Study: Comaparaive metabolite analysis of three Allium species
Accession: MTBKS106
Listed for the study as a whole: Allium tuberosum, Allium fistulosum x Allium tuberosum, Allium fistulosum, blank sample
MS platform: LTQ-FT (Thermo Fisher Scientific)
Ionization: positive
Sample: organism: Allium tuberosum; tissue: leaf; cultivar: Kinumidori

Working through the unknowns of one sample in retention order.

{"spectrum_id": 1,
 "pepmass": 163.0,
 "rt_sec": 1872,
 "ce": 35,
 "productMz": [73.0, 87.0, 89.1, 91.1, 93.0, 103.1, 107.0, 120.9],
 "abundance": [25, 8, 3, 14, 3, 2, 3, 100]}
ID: Reads as inorganic or metal-containing ion. A better scan would help confirm this. (p = 0.77)

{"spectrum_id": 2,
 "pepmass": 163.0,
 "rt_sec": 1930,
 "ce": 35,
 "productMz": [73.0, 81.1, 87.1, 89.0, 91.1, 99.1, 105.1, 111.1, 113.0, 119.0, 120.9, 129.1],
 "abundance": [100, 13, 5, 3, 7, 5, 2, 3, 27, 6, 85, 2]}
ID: Ion formula probably C6H11OS2+. A better scan would help confirm this.

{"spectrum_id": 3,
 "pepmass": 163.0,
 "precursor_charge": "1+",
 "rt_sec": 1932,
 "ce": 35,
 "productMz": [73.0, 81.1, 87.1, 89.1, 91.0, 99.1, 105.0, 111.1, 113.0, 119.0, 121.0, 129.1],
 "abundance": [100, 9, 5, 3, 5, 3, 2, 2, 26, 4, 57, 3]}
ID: Ion formula probably C6H11OS2+. A better scan would help confirm this.

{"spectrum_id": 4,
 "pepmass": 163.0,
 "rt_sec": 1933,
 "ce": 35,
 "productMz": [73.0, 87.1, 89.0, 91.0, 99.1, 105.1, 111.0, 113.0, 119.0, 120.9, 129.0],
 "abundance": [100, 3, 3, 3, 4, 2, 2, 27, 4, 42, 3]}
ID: Ion formula probably C6H11OS2+. A better scan would help confirm this.

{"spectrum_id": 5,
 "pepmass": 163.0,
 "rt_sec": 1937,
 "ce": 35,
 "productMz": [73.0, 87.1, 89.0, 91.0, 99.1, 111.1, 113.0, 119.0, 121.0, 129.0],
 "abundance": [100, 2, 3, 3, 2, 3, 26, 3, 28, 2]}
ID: Ion formula probably C6H11OS2+. A better scan would help confirm this.

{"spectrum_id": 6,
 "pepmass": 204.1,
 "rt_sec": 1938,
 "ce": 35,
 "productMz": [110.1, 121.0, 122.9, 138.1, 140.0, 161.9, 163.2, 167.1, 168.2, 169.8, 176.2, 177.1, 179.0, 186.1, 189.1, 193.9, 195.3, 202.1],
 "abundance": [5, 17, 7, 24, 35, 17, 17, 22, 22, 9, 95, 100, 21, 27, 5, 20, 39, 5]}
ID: Ion formula probably C8H14NOS2+. This ion alone may not settle the call.

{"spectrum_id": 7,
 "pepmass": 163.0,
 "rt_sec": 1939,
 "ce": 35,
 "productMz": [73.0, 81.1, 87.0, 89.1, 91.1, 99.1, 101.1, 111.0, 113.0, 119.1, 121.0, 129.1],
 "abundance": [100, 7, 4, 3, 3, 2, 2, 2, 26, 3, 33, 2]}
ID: Ion formula probably C6H11OS2+. A better scan would help confirm this.

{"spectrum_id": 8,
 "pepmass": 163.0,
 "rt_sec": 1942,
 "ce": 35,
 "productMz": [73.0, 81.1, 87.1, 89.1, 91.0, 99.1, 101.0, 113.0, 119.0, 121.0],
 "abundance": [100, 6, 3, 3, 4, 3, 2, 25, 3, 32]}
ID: Ion formula probably C6H11OS2+. (p = 0.71).
Structure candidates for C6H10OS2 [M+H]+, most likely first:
  Allicin, C=CCS[S+]([O-])CC=C: 11%
  other: 89%

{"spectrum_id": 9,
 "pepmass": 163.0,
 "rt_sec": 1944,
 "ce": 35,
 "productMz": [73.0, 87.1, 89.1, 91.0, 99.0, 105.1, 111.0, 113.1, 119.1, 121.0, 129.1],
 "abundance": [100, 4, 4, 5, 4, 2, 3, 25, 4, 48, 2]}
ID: Ion formula probably C6H11OS2+. A better scan would help confirm this.

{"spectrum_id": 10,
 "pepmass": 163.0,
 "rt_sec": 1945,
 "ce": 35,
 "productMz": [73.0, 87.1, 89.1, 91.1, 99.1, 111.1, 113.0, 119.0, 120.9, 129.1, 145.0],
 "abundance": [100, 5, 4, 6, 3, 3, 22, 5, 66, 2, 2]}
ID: Ion formula probably C6H11OS2+. A better scan would help confirm this.

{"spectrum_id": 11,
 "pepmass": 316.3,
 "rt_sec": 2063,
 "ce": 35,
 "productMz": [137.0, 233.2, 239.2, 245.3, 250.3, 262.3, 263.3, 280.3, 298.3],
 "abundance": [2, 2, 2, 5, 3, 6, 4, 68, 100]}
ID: Ion formula probably C18H38NO3+. A better scan would help confirm this. The spectrum may be mixed.

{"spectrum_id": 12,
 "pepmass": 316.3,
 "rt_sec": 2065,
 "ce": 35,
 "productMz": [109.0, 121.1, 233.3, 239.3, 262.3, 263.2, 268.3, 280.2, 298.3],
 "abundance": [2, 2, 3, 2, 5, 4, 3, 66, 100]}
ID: Ion formula probably C18H38NO3+. A better scan would help confirm this. (p = 0.79) The spectrum may be mixed.

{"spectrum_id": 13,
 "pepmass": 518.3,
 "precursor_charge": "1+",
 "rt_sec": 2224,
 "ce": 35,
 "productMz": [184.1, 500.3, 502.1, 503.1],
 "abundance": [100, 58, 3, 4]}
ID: Ion formula probably C26H49NO7P+. A better scan would help confirm this.

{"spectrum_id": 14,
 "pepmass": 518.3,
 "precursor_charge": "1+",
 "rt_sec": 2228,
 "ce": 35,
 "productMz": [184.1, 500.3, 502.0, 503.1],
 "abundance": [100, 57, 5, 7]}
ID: Ion formula probably C26H49NO7P+. A better scan would help confirm this.

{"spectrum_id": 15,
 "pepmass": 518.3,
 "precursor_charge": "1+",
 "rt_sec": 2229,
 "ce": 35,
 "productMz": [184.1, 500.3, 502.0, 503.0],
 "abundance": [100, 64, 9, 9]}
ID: A weak lead: LPC 18:3, C26H48NO7P, [M+H]+. A better scan would help confirm this. (p = 0.66)

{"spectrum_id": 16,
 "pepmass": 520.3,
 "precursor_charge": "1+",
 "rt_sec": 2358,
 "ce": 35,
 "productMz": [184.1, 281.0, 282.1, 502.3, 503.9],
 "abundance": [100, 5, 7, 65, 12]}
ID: Ion formula probably C26H51NO7P+. A better scan would help confirm this. (p = 0.76)

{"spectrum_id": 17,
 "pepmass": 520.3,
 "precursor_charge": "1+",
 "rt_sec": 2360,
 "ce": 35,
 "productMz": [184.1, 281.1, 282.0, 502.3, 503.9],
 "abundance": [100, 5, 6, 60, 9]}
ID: Ion formula probably C26H51NO7P+. A better scan would help confirm this. (p = 0.76)

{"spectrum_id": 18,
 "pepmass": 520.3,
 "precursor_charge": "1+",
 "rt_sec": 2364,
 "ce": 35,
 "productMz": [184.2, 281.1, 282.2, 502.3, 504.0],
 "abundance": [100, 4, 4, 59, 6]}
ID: Ion formula probably C26H51NO7P+. A better scan would help confirm this.

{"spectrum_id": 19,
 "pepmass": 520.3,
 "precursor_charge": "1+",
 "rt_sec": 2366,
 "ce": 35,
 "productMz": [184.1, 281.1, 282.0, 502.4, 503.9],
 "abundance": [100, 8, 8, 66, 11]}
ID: A weak lead: LPC 18:2, C26H50NO7P, [M+H]+. (p = 0.55)

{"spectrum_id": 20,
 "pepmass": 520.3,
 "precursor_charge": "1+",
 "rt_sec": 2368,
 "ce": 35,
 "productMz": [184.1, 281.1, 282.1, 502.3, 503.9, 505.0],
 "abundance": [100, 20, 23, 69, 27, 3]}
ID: Ion formula probably C26H51NO7P+.

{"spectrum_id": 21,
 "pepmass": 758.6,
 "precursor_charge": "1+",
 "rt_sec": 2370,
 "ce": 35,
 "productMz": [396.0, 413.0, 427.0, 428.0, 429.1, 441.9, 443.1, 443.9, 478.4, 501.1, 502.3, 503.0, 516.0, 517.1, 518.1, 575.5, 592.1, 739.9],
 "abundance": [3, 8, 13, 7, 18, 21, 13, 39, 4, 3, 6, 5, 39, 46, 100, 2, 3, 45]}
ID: Ion formula probably C42H81NO8P+.

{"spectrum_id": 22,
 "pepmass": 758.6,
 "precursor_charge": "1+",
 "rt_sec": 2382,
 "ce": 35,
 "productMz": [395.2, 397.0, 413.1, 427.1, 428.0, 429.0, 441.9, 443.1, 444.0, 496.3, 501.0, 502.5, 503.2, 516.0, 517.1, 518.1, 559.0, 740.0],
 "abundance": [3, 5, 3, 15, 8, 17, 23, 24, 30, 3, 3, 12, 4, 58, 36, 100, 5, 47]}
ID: Ion formula probably C42H81NO8P+.

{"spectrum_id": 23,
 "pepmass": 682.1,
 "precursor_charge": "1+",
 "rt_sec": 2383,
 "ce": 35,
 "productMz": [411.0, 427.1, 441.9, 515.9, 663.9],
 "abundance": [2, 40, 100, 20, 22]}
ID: Reads as inorganic or metal-containing ion. (p = 0.65)

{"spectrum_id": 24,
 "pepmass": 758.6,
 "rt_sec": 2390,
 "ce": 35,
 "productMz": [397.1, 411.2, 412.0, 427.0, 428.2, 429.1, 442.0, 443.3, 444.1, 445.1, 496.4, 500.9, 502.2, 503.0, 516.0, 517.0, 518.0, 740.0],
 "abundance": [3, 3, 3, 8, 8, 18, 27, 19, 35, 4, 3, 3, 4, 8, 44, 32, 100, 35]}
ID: Ion formula probably C42H81NO8P+.

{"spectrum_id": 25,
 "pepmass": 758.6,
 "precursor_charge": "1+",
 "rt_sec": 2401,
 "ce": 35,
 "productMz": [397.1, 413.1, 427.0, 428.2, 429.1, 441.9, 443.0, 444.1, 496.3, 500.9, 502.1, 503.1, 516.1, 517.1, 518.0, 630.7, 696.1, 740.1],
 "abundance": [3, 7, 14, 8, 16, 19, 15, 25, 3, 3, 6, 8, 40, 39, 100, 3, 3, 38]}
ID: Ion formula probably C42H81NO8P+.
